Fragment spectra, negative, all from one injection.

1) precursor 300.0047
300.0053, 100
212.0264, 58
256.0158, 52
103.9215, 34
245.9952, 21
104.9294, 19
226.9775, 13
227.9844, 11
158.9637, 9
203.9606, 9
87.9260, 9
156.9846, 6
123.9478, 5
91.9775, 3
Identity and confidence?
Likely inorganic or metal-containing ion. Estimated probability 0.80. RT = 1.9 min Energy setting: 27.5.

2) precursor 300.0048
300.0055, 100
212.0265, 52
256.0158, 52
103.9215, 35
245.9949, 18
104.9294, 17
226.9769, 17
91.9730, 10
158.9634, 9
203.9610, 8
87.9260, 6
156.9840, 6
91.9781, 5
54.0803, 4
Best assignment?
Likely inorganic or metal-containing ion. Estimated probability 0.80. RT = 2.3 min Energy setting: 27.5.

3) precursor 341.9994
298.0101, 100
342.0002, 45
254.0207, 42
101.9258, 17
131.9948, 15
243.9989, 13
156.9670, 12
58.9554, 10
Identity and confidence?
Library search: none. Formula candidates: C13H13BrNO5-, score 0.11. Precursor loses CO2 to 298.0101. RT = 2.1 min Energy setting: 27.5.

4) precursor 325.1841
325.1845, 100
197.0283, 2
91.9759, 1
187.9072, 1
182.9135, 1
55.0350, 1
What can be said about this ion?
Ion C18H29O3S-, likely [M-H]- of C18H30O3S; structure open. RT = 2.1 min Energy setting: 27.5.

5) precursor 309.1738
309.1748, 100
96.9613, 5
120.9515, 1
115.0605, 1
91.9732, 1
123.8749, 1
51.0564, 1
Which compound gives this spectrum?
Ion C14H29O5S-, likely [M-H]- of C14H30O5S; structure open. Class: Organic sulfuric acids and derivatives. This scan alone may not settle the call. Estimated probability 0.83. RT = 2.3 min Energy setting: 27.5.
Assigned peaks: m/z 96.9613 HO4S- | m/z 309.1748 precursor
Chance of each structure for C14H30O5S [M-H]-: C12-ae1s (tentative), CCCCCCCCCCCCOCCOS(=O)(=O)O 0.08 | O=S(=O)(O)OCCCCCCCCCCCCCCO (in silico) 0.08 | 2-hydroxytetradecyl hydrogen sulfate, CCCCCCCCCCCCC(O)COS(=O)(=O)O 0.07 | other 0.77

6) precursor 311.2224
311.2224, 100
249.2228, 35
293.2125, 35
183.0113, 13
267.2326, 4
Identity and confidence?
A weak lead: FA 18:2;O2, C18H32O4, [M-H]-. Estimated probability 0.50. The spectrum may be mixed. RT = 2.3 min Energy setting: 27.5.
Assigned peaks: m/z 249.2228 C17H29O- (CH2O3 lost) | m/z 267.2326 C17H31O2- (CO2 lost) | m/z 293.2125 C18H29O3- (H2O lost) | m/z 311.2224 precursor

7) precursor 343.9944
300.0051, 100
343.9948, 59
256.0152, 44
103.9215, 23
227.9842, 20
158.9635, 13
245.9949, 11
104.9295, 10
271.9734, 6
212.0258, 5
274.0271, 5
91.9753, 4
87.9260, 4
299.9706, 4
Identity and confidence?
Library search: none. Formula candidates: C8H12NO10P2-, score 0.49. Precursor loses CO2 to 300.0051. RT = 2.4 min Energy setting: 27.5.

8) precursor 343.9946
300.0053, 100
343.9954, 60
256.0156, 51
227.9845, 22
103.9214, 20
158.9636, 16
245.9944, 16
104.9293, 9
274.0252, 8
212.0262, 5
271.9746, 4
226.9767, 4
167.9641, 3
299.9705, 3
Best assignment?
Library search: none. No confident formula. Precursor loses CO2 to 300.0053. RT = 2.1 min Energy setting: 27.5.

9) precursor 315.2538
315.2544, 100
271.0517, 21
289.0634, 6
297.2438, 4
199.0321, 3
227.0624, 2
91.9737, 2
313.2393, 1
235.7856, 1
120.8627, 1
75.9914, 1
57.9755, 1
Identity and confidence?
Ion C18H35O4-, likely [M-H]- of C18H36O4; structure open. The spectrum may be mixed. RT = 2.2 min Energy setting: 27.5.

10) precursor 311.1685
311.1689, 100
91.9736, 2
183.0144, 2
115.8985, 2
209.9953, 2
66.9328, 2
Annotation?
The ion is C17H27O3S-. This scan alone may not settle the call. RT = 2.1 min Energy setting: 27.5.

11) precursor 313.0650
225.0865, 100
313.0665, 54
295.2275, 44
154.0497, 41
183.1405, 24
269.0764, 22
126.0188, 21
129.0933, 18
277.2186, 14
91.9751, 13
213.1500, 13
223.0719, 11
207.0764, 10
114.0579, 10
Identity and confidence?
Likely EDTA, O=C(O)CN(CCN(CC(=O)O)CC(=O)O)CC(=O)O (C10H16N2O8, [M+Na-2H]-). Class: Carboxylic acids and derivatives. Another ion of the same compound would help confirm this. Estimated probability 0.85. RT = 1.8 min Energy setting: 27.5.
Assigned peaks: m/z 126.0188 C3H5NNaO3- (C7H9NO5 lost) | m/z 129.0933 C7H13O2- (C3HN2NaO6 lost) | m/z 154.0497 C5H9NNaO3- (C5H5NO5 lost) | m/z 207.0764 C8H12N2NaO3- (C2H2O5 lost) | m/z 225.0865 C8H14N2NaO4- (C2O4 lost) | m/z 269.0764 C9H14N2NaO6- (CO2 lost) | m/z 313.0665 precursor

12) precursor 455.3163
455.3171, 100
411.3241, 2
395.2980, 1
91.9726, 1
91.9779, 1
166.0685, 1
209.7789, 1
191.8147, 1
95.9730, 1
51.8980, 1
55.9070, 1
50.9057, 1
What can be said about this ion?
Ion formula probably C29H43O4-. RT = 2.3 min Energy setting: 27.5.

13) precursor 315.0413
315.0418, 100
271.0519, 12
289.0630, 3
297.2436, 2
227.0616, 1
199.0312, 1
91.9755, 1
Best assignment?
Ion C18H7N2O4-, likely [M-H]- of C18H8N2O4; structure open. This scan alone may not settle the call. Estimated probability 0.73. RT = 2.3 min Energy setting: 27.5.
Chance of each structure for C18H8N2O4 [M-H]-: 9-(dicyanomethylidene)fluorene-2,7-dicarboxylic acid, N#CC(C#N)=C1c2cc(C(=O)O)ccc2-c2ccc(C(=O)O)cc21 0.07 | O=C1NC(=O)c2c3ccccc3c3c4c(ccc1c24)C(=O)NC3=O (in silico) 0.03 | other 0.90

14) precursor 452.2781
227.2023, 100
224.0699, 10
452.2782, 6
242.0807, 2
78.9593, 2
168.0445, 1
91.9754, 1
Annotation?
Ion C21H43NO7P-, likely [M-H]- of C21H44NO7P; structure open. Class: Glycerophospholipids. Estimated probability 0.98. RT = 2.3 min Energy setting: 27.5.
Assigned peaks: m/z 224.0699 C7H15NO5P- | m/z 227.2023 C14H27O2- | m/z 452.2782 precursor
Chance of each structure for C21H44NO7P [M-H]-: CCCCCCCCCCCCCC(=O)OCC(O)COP(=O)(O)OCCN(C)C 0.30 | other 0.70

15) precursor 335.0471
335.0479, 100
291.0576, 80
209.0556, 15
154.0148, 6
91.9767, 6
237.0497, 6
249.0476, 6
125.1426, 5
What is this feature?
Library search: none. Formula candidates: C9H11N4O10-, score 0.14. Precursor loses CO2 to 291.0576. Fragments with one fitting formula: 154.0148 C6H4NO4-. RT = 1.9 min Energy setting: 27.5.

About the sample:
Organism: Mus musculus
Mass spectrometer: Thermo Q Exactive Orbitrap
Medium: control diet
Treatment: dimethyl fumarate
Material: blood plasma
Run details: chromatography: Reversed phase; Thermo Acclaim C30 (150 x 2.1mm,3um); sample source: Plasma; diet: ctrl
Dataset: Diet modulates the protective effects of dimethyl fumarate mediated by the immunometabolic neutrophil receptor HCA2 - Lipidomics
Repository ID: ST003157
